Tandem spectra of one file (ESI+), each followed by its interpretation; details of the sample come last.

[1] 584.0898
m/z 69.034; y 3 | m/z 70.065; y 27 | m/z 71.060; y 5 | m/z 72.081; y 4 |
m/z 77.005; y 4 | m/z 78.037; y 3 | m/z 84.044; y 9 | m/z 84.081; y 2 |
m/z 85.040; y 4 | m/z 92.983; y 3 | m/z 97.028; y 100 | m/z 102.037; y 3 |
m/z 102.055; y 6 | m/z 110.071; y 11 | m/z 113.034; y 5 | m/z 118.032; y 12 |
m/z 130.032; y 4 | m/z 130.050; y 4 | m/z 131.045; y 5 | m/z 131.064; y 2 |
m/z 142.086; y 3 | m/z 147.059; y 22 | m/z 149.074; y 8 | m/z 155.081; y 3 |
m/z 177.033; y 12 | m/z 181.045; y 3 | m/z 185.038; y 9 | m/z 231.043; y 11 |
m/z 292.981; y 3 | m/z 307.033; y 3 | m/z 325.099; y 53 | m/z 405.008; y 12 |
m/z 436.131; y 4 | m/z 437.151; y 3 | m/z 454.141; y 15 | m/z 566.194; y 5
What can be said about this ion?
Tentatively Uridine diphosphate glucose, O=c1nc(O)ccn1C1OC(COP(=O)(O)OP(=O)(O)OC2OC(CO)C(O)C(O)C2O)C(O)C1O or a related isomer (C15H24N2O17P2, [M+NH4]+). Likely class: Pyrimidine nucleotides. Elutes at 3.3 min.
Annotated peaks: 70.065 C4H8N+ | 71.060 C3H7N2+ | 72.081 C4H10N+ | 84.044 C4H6NO+ | 85.040 C3H5N2O+ | 97.028 C5H5O2+ | 102.055 C4H8NO2+ | 110.071 C5H8N3+ | 113.034 C4H5N2O2+ | 131.045 C4H7N2O3+ | 325.099 C7H22N2O10P+ | 405.008 C9H15N2O12P2+
Ranked candidates for C15H24N2O17P2 [M+NH4]+: Uridine diphosphate glucose, O=c1nc(O)ccn1C1OC(COP(=O)(O)OP(=O)(O)OC2OC(CO)C(O)C(O)C2O)C(O)C1O 0.50 | something else 0.50

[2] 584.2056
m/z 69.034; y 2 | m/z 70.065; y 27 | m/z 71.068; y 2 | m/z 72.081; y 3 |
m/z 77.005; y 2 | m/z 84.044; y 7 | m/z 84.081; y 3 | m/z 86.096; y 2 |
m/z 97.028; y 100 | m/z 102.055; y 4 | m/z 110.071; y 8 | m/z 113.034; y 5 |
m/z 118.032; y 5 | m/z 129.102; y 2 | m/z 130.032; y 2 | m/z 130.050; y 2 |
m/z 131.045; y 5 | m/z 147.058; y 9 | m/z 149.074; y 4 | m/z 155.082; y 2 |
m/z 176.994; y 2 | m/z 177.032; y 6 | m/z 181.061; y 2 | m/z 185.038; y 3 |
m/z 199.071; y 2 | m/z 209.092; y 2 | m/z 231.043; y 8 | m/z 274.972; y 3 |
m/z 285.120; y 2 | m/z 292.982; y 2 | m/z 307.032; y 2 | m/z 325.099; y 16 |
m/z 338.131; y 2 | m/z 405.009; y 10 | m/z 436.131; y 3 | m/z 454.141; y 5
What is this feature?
Likely formula C21H37N5O10S2 ([M+H]+, ion C21H38N5O10S2+). This scan alone may not settle the call. Elutes at 3.3 min.
Annotated peaks: 70.065 C4H8N+ | 84.044 C4H6NO+ | 97.028 C5H5O2+ | 110.071 C5H8N3+ | 113.034 C4H5N2O2+ | 118.032 C4H8NOS+ | 131.045 C4H7N2O3+ | 147.058 C5H11N2OS+ | 454.141 C15H28N5O7S2+
Ranked candidates for C21H37N5O10S2 [M+H]+: CC(C)(CO)C(O)C(=O)NCCC(=O)NCCSSCC(NC(=O)CCC(N)C(=O)O)C(=O)NCC(=O)O (in silico) 0.16 | something else 0.84

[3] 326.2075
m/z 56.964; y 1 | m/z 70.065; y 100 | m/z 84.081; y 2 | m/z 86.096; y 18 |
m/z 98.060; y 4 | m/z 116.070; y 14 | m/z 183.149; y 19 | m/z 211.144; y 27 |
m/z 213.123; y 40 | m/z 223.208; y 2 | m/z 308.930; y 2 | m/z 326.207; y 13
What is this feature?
Tentatively Ile-Pro-Pro, CCC(C)C(N)C(=O)N1CCCC1C(=O)N1CCCC1C(=O)O or a related isomer (C16H27N3O4, [M+H]+). Likely class: Polypeptides. Elutes at 3.3 min.
Annotated peaks: 70.065 C4H8N+ | 86.096 C5H12N+ | 116.070 C5H10NO2+ | 183.149 C10H19N2O+ | 211.144 C11H19N2O2+ | 213.123 C10H17N2O3+ | 326.207 C16H28N3O4+ (precursor)
Ranked candidates for C16H27N3O4 [M+H]+: Ile-Pro-Pro, CCC(C)C(N)C(=O)N1CCCC1C(=O)N1CCCC1C(=O)O 0.57 | Leu-Pro-Pro, CC(C)CC(N)C(=O)N1CCCC1C(=O)N1CCCC1C(=O)O 0.13 | something else 0.30

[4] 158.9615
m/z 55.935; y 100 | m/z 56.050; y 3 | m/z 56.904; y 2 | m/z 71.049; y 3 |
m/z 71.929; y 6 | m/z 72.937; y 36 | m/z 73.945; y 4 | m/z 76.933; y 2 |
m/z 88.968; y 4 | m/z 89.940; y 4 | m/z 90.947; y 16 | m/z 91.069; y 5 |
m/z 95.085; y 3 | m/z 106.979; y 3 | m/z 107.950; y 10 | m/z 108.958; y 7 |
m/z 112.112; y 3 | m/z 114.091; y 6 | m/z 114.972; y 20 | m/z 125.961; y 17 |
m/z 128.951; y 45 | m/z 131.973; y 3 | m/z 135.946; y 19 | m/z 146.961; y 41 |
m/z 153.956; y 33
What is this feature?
Likely inorganic or metal-containing ion. Elutes at 3.3 min.

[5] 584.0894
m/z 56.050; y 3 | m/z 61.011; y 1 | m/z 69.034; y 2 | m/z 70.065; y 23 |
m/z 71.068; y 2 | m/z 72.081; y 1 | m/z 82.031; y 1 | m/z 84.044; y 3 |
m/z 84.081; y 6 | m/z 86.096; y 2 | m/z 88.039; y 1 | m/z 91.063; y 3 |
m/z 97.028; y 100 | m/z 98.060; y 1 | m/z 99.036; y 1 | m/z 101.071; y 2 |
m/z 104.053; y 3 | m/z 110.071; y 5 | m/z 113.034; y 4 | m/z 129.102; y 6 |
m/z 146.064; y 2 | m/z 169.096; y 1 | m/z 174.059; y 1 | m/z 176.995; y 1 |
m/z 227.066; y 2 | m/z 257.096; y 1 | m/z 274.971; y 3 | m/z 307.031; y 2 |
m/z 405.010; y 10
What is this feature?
Tentatively Uridine diphosphate glucose, O=c1nc(O)ccn1C1OC(COP(=O)(O)OP(=O)(O)OC2OC(CO)C(O)C(O)C2O)C(O)C1O or a related isomer (C15H24N2O17P2, [M+NH4]+). Likely class: Pyrimidine nucleotides. Elutes at 3.3 min.
Annotated peaks: 70.065 C4H8N+ | 84.081 C5H10N+ | 97.028 C5H5O2+ | 110.071 C5H8N3+ | 113.034 C4H5N2O2+ | 129.102 C6H13N2O+ | 405.010 C9H15N2O12P2+
Ranked candidates for C15H24N2O17P2 [M+NH4]+: Uridine diphosphate glucose, O=c1nc(O)ccn1C1OC(COP(=O)(O)OP(=O)(O)OC2OC(CO)C(O)C(O)C2O)C(O)C1O 0.58 | O=c1ccn(C2OC(COP(=O)(OC3OC(CO)C(O)C(O)C3O)OP(=O)(O)O)C(O)C2O)c(=O)[nH]1 0.03 | something else 0.39

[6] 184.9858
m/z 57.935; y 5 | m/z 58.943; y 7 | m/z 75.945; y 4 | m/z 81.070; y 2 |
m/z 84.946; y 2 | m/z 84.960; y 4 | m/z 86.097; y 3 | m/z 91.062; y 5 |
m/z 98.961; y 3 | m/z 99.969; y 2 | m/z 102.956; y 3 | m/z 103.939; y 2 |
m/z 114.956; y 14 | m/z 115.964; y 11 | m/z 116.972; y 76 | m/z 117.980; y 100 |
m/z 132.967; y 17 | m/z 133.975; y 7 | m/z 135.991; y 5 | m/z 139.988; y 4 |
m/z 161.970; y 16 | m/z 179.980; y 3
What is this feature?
Likely inorganic or metal-containing ion. Elutes at 3.4 min.

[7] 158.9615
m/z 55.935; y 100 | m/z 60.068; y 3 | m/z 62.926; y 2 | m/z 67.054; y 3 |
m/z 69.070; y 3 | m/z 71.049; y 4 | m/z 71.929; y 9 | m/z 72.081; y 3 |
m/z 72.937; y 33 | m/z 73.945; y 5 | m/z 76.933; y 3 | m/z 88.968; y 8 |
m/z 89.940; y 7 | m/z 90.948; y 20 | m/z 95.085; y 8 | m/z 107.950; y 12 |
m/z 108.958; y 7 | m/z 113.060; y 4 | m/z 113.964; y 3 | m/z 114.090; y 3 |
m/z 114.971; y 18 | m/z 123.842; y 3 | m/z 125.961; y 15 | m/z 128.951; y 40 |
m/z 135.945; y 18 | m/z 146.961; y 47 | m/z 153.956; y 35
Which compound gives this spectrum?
Likely inorganic or metal-containing ion. Elutes at 3.4 min.

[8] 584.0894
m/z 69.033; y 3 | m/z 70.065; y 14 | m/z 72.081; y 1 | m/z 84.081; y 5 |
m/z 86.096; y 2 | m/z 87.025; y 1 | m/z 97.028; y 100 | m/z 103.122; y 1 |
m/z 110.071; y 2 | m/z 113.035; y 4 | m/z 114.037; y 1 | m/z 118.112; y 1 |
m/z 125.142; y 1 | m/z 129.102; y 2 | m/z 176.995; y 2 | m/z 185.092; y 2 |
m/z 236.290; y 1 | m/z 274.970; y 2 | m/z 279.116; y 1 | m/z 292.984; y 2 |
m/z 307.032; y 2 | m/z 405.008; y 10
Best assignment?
Tentatively Uridine diphosphate glucose, O=c1nc(O)ccn1C1OC(COP(=O)(O)OP(=O)(O)OC2OC(CO)C(O)C(O)C2O)C(O)C1O or a related isomer (C15H24N2O17P2, [M+NH4]+). Likely class: Pyrimidine nucleotides. Elutes at 3.5 min.
Annotated peaks: 70.065 C4H8N+ | 84.081 C5H10N+ | 97.028 C5H5O2+ | 405.008 C9H15N2O12P2+
Ranked candidates for C15H24N2O17P2 [M+NH4]+: Uridine diphosphate glucose, O=c1nc(O)ccn1C1OC(COP(=O)(O)OP(=O)(O)OC2OC(CO)C(O)C(O)C2O)C(O)C1O 0.59 | O=c1ccn(C2OC(COP(=O)(OC3OC(CO)C(O)C(O)C3O)OP(=O)(O)O)C(O)C2O)c(=O)[nH]1 0.03 | something else 0.38

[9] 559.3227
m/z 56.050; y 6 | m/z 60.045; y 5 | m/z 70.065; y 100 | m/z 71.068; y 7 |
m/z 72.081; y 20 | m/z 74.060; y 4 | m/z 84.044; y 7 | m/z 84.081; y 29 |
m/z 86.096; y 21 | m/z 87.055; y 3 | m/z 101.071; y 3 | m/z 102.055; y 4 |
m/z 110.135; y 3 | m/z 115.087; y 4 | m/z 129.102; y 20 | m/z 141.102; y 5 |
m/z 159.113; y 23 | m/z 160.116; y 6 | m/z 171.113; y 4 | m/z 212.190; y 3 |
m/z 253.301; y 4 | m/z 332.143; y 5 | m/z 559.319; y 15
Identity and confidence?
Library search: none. Candidate ion formulas, none certain: C27H47N2O10+, score 0.13. Low-mass fragments fit 159.113 C7H15N2O2+, 141.102 C7H13N2O+, 129.102 C6H13N2O+, 86.096 C5H12N+, 84.081 C5H10N+, 84.044 C4H6NO+, 72.081 C4H10N+, 70.065 C4H8N+, 56.050 C3H6N+. Possible markers: 86.096 (leucine or isoleucine immonium), 84.081 (lysine or pipecolate immonium), 70.065 (proline immonium). Elutes at 3.5 min.

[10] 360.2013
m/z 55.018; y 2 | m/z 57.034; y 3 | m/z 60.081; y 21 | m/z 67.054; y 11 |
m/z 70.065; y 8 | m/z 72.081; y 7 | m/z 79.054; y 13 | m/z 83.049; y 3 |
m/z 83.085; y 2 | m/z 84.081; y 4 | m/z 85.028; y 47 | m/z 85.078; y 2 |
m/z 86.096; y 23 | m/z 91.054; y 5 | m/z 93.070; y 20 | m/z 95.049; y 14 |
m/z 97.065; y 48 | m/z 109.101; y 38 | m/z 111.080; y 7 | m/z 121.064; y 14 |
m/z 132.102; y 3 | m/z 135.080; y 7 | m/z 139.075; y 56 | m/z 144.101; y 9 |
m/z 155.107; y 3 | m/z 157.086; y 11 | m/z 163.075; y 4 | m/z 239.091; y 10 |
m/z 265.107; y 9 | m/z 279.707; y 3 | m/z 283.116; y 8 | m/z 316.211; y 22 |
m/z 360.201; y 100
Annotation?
Tentatively the lipid CAR 10:2;O3 (C17H29NO7, [M+H]+). Elutes at 3.6 min.
Annotated peaks: 55.018 C3H3O+ | 57.034 C3H5O+ | 60.081 C3H10N+ | 67.054 C5H7+ | 70.065 C4H8N+ | 72.081 C4H10N+ | 79.054 C6H7+ | 83.049 C5H7O+ | 83.085 C6H11+ | 84.081 C5H10N+ | 85.028 C4H5O2+ | 86.096 C5H12N+ | 91.054 C7H7+ | 93.070 C7H9+ | 95.049 C6H7O+ | 97.065 C6H9O+ | 109.101 C8H13+ | 111.080 C7H11O+ | 121.064 C8H9O+ | 132.102 C6H14NO2+ | 135.080 C9H11O+ | 139.075 C8H11O2+ | 144.101 C7H14NO2+ | 155.107 C9H15O2+ | 157.086 C8H13O3+ | 163.075 C10H11O2+ | 265.107 C14H17O5+ (C3H13NO2 lost) | 283.116 C14H19O6+ (C3H11NO lost) | 316.211 C16H30NO5+ (CO2 lost) | 360.201 C17H30NO7+ (precursor)

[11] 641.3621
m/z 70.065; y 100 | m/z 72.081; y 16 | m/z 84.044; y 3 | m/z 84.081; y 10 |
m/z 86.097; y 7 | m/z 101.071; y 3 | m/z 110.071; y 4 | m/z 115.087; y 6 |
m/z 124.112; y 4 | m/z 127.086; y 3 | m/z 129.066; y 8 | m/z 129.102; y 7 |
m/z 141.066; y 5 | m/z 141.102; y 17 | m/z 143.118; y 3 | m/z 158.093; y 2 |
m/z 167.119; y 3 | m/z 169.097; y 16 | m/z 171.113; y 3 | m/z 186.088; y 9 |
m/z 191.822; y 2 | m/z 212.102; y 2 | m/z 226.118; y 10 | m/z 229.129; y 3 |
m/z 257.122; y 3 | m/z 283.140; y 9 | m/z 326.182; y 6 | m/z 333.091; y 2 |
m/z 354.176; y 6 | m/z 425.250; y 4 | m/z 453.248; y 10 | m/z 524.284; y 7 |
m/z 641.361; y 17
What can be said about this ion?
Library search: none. No confident formula. Low-mass fragments fit 169.097 C8H13N2O2+, 141.102 C7H13N2O+, 141.066 C6H9N2O2+, 129.102 C6H13N2O+, 129.066 C5H9N2O2+, 86.097 C5H12N+, 84.081 C5H10N+, 72.081 C4H10N+, 70.065 C4H8N+. Possible markers: 70.065 (proline immonium). Elutes at 3.7 min.

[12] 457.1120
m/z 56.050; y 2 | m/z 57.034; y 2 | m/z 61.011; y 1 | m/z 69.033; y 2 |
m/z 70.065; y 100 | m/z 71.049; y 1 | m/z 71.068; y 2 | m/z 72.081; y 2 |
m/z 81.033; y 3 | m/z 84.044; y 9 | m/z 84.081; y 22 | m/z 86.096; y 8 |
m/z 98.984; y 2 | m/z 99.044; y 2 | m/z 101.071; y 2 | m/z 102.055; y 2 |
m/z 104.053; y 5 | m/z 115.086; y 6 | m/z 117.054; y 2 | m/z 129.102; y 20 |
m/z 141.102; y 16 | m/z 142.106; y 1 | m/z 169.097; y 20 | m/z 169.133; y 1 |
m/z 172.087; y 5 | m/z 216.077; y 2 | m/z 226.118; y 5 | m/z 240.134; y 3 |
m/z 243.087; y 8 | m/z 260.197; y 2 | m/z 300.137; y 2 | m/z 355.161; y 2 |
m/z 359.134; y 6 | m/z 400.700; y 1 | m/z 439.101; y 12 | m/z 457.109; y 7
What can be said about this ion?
Tentatively flavin mononucleotide, Cc1cc2nc3c(O)nc(=O)nc-3n(CC(O)C(O)C(O)COP(=O)(O)O)c2cc1C (C17H21N4O9P, [M+H]+). Likely class: Pteridines and derivatives. Elutes at 3.7 min.
Annotated peaks: 70.065 C4H8N+ | 84.044 C4H6NO+ | 84.081 C5H10N+ | 86.096 C5H12N+ | 115.086 C5H11N2O+ | 129.102 C6H13N2O+ | 141.102 C7H13N2O+ | 169.097 C8H13N2O2+ | 172.087 C10H10N3+ | 226.118 C10H16N3O3+ | 243.087 C12H11N4O2+ | 359.134 C17H19N4O5+ (H3PO4 lost) | 439.101 C17H20N4O8P+ (H2O lost) | 457.109 C17H22N4O9P+ (precursor)
Ranked candidates for C17H21N4O9P [M+H]+: flavin mononucleotide, Cc1cc2nc3c(O)nc(=O)nc-3n(CC(O)C(O)C(O)COP(=O)(O)O)c2cc1C 0.57 | Cc1cc2nc3c(=O)[nH]c(=O)nc-3n(CC(O)C(OP(=O)(O)O)C(O)CO)c2cc1C 0.10 | Cc1cc2nc3c(=O)n(P(=O)(O)O)c(=O)nc-3n(CC(O)C(O)C(O)CO)c2cc1C 0.07 | Cc1ccc2c(nc3c(=O)[nH]c(=O)nc-3n2CC(O)C(O)C(O)COP(=O)(O)O)c1C 0.07 | Cc1cc2nc3c(=O)[nH]c(=O)nc-3n(CC(O)C(O)C(CO)OP(=O)(O)O)c2cc1C 0.06 | something else 0.13

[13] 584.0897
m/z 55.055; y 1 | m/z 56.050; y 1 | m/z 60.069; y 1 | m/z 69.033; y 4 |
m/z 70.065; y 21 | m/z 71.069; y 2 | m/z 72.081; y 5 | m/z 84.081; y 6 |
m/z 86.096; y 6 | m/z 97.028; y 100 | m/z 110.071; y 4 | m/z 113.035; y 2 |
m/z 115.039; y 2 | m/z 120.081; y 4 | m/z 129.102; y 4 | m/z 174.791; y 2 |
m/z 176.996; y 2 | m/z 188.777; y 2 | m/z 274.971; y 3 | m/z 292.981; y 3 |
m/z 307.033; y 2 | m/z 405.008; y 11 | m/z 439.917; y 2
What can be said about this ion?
Tentatively Uridine diphosphate glucose, O=c1nc(O)ccn1C1OC(COP(=O)(O)OP(=O)(O)OC2OC(CO)C(O)C(O)C2O)C(O)C1O or a related isomer (C15H24N2O17P2, [M+NH4]+). Likely class: Pyrimidine nucleotides. Elutes at 3.7 min.
Annotated peaks: 70.065 C4H8N+ | 72.081 C4H10N+ | 84.081 C5H10N+ | 86.096 C5H12N+ | 97.028 C5H5O2+ | 120.081 C8H10N+ | 405.008 C9H15N2O12P2+
Ranked candidates for C15H24N2O17P2 [M+NH4]+: Uridine diphosphate glucose, O=c1nc(O)ccn1C1OC(COP(=O)(O)OP(=O)(O)OC2OC(CO)C(O)C(O)C2O)C(O)C1O 0.59 | O=c1ccn(C2OC(COP(=O)(OC3OC(CO)C(O)C(O)C3O)OP(=O)(O)O)C(O)C2O)c(=O)[nH]1 0.03 | something else 0.38

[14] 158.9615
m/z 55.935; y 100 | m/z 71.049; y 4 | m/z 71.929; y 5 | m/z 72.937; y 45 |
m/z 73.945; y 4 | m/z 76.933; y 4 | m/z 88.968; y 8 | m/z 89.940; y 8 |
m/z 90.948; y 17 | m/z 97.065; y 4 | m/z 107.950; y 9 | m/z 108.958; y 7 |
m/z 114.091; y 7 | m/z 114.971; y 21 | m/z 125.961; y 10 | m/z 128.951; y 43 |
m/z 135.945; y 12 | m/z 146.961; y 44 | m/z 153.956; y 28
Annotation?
Likely inorganic or metal-containing ion. Elutes at 3.7 min.

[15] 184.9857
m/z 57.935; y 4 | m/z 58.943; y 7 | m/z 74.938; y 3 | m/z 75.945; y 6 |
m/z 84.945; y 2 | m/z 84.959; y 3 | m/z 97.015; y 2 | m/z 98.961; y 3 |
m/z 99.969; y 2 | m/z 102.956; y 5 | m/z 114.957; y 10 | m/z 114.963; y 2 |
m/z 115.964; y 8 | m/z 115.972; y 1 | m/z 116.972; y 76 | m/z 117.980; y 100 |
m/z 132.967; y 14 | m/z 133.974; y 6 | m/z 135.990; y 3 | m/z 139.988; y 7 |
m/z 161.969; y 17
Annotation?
Likely inorganic or metal-containing ion. Elutes at 3.7 min.

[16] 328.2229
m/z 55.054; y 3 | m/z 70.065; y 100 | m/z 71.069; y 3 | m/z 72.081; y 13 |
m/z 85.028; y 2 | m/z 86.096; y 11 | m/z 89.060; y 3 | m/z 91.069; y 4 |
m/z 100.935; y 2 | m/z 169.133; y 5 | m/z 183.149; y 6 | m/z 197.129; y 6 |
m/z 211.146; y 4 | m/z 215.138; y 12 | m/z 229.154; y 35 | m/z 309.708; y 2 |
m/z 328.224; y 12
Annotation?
Tentatively Diprotin B, CC(C)CC(NC(=O)C1CCCN1C(=O)C(N)C(C)C)C(=O)O or a related isomer (C16H29N3O4, [M+H]+). Likely class: Carboxylic acids and derivatives. Elutes at 3.7 min.
Annotated peaks: 70.065 C4H8N+ | 72.081 C4H10N+ | 86.096 C5H12N+ | 169.133 C9H17N2O+ | 183.149 C10H19N2O+ | 197.129 C10H17N2O2+ | 215.138 C10H19N2O3+ | 229.154 C11H21N2O3+ (C5H9NO lost) | 328.224 C16H30N3O4+ (precursor)
Ranked candidates for C16H29N3O4 [M+H]+: Diprotin B, CC(C)CC(NC(=O)C1CCCN1C(=O)C(N)C(C)C)C(=O)O 0.30 | CCC(C)C(NC(=O)C1CCCN1C(=O)C(N)C(C)C)C(=O)O 0.11 | something else 0.59

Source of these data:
Organism or sample type: Mus musculus
Instrument: Q Exactive
Study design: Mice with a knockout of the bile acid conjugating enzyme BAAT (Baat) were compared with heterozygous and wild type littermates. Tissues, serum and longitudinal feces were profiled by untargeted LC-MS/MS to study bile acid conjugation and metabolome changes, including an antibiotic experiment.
Sample metadata: extract: 70% methanol; material: liver; genotype: Baat knockout
Title: BAAT knockout mouse metabolome
